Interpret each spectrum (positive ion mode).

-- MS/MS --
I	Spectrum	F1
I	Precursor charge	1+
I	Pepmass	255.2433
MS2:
57.0705 -> 48 "C4H9+ (C11H22N2O lost)"
69.0703 -> 52 "C5H9+ (C10H22N2O lost)"
71.0859 -> 36 "C5H11+ (C10H20N2O lost)"
81.0702 -> 33 "C6H9+ (C9H22N2O lost)"
83.0859 -> 52 "C6H11+ (C9H20N2O lost)"
95.0857 -> 28 "C7H11+ (C8H20N2O lost)"
97.1014 -> 40 "C7H13+ (C8H18N2O lost)"
135.1171 -> 31 "C10H15+ (C5H16N2O lost)"
212.2377 -> 100 "C14H30N+ (HNCO lost)"
219.2105 -> 36
Call: Tentative composition C15H31N2O+. It comes off at 384 s.

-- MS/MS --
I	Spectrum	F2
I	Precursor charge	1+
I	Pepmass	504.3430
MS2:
86.0967 -> 26 "C5H12N+"
104.1072 -> 100 "C5H14NO+"
105.1105 -> 3
146.9820 -> 7 "C2H5NaO4P+"
445.2699 -> 76 "C21H43NaO6P+ (C3H9N lost)"
446.2732 -> 10
504.3441 -> 24 "C24H52NNaO6P+ (precursor)"
Call: A weak lead: LPC O-16:0, C24H52NO6P, [M+Na]+. It comes off at 384 s.

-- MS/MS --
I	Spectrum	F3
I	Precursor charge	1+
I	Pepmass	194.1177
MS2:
58.0657 -> 17 "C3H8N+ (C8H8O2 lost)"
89.0600 -> 2
107.0494 -> 2
135.0443 -> 55 "C8H7O2+ (C3H9N lost)"
136.0474 -> 2
194.1180 -> 100 "C11H16NO2+ (precursor)"
Call: [M]+ of C11H16NO2; best candidate, uncertain: (4-carboxyphenyl)methyl-trimethylazanium, C[N+](C)(C)Cc1ccc(C(=O)O)cc1. It comes off at 385 s.
Structure candidates for C11H16NO2 [M]+, most likely first: (4-carboxyphenyl)methyl-trimethylazanium, C[N+](C)(C)Cc1ccc(C(=O)O)cc1 (58%) | (3-carboxyphenyl)methyl-trimethylazanium, C[N+](C)(C)Cc1cccc(C(=O)O)c1 (6%) | not listed (36%)

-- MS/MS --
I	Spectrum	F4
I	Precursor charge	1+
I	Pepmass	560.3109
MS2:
86.0967 -> 18 "C5H12N+"
104.1072 -> 100 "C5H14NO+"
105.1106 -> 3
501.2380 -> 12 "C23H43KO7P+ (C3H9N lost)"
560.3117 -> 6 "C26H52KNO7P+ (precursor)"
Call: Probably LPC 18:1, C26H52NO7P, as [M+K]+. It comes off at 386 s.

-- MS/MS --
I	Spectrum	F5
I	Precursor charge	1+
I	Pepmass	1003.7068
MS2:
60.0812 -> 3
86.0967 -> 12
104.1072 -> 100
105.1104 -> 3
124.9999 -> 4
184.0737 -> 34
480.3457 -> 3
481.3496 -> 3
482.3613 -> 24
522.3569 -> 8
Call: By mass alone: 104.1072 C5H14NO+, 86.0967 C5H12N+. Possible markers: 104.1072 (choline). No confident formula. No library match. It comes off at 387 s.

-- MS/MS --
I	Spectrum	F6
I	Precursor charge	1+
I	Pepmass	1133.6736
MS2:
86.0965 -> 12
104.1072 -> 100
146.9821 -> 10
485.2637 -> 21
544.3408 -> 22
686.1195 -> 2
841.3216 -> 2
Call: By mass alone: 104.1072 C5H14NO+, 86.0965 C5H12N+. Possible markers: 104.1072 (choline). No confident formula. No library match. It comes off at 388 s.

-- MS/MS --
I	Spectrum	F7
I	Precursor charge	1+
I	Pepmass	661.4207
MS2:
69.0235 -> 3
86.0969 -> 21 "C5H12N+"
104.1073 -> 100 "C5H14NO+"
140.0688 -> 6 "C5H11NNaO2+"
146.9822 -> 12 "C2H5NaO4P+"
184.0737 -> 7
393.2289 -> 3
485.2647 -> 26
535.4282 -> 3
544.3405 -> 21
Call: Tentative composition C31H63N2NaO9P+. Another ion of the same compound would help confirm this. It comes off at 388 s.

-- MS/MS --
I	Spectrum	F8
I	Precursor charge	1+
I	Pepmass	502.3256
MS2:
61.9674 -> 2
79.9680 -> 2
86.0967 -> 38 "C5H12N+"
104.1072 -> 72 "C5H14NO+"
146.9819 -> 6 "C2H5NaO4P+"
421.4951 -> 3
443.2545 -> 100 "C21H41NaO6P+ (C3H9N lost)"
444.2574 -> 15
459.2492 -> 4
502.3303 -> 23 "C24H50NNaO6P+ (precursor)"
Call: C24H50NNaO6P+; most likely C24H50NO6P as [M+Na]+. No structure assigned. Likely class: Glycerophospholipids. It comes off at 389 s.

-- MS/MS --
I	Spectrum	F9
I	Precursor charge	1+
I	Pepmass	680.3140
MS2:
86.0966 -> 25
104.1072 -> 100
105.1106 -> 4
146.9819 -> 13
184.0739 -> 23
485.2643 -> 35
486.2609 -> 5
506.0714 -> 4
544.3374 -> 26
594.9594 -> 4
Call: By mass alone: 104.1072 C5H14NO+, 86.0966 C5H12N+. Possible markers: 104.1072 (choline). No confident formula. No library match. It comes off at 389 s.

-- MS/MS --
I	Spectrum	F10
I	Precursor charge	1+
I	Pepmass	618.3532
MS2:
86.0967 -> 20 "C5H12N+"
104.1071 -> 100 "C5H14NO+"
122.1381 -> 7
146.9824 -> 12 "C2H5NaO4P+"
184.0737 -> 38
203.0088 -> 6 "C5H9NaO5P+"
237.0989 -> 5
559.2778 -> 18
560.2928 -> 6
618.3503 -> 6 "C32H54NNaO7P+ (precursor)"
Call: Probably LPC 24:6, C32H54NO7P, as [M+Na]+. A better scan would help confirm this. It comes off at 390 s.

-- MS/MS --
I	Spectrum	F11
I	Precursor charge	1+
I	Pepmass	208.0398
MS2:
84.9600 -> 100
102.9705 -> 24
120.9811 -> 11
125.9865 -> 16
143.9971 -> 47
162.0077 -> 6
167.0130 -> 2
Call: Reads as calcium adduct ion (CaC7H10N3O2+). It comes off at 390 s.

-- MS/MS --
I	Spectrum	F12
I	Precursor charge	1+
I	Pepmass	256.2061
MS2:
107.0858 -> 6 "C8H11+ (C10H15N lost)"
135.1168 -> 6 "C10H15+ (C8H11N lost)"
140.0687 -> 11
176.9390 -> 4
198.1281 -> 4 "C14H16N+ (C4H10 lost)"
212.1435 -> 5 "C15H18N+ (C3H8 lost)"
214.1596 -> 28 "C15H20N+ (C3H6 lost)"
232.9287 -> 8
250.9387 -> 5
256.2065 -> 100 "C18H26N+ (precursor)"
Call: Tentative composition C18H26N+. It comes off at 391 s.
Structure candidates for C18H25N [M+H]+, most likely first: 3,5-diethyl-1-phenyl-2-propyl-2H-pyridine, CCCC1C(CC)=CC(CC)=CN1c1ccccc1 (47%) | not listed (53%)

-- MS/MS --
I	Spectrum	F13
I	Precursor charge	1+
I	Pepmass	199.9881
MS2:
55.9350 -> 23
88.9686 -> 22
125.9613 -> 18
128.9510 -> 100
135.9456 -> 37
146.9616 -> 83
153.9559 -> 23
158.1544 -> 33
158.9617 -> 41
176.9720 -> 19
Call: Likely inorganic or metal-containing ion. It comes off at 391 s.

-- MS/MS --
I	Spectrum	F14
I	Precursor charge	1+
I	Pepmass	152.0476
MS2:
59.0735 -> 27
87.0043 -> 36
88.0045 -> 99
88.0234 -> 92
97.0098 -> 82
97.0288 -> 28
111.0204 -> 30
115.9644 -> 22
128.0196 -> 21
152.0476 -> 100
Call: By mass alone: 97.0288 C5H5O2+. No confident formula. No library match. It comes off at 391 s.

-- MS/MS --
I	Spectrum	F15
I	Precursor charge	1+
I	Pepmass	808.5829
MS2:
57.0705 -> 6 "C4H9+"
67.0548 -> 7 "C5H7+"
71.0859 -> 6 "C5H11+"
81.0702 -> 12 "C6H9+"
86.0967 -> 45 "C5H12N+"
95.0858 -> 11 "C7H11+"
146.9821 -> 100 "C2H5NaO4P+"
184.0740 -> 6
625.5175 -> 16
749.5165 -> 6
Call: C44H84NNaO8P+; most likely C44H84NO8P as [M+Na]+. No structure assigned. Likely class: Glycerophospholipids. It comes off at 392 s.
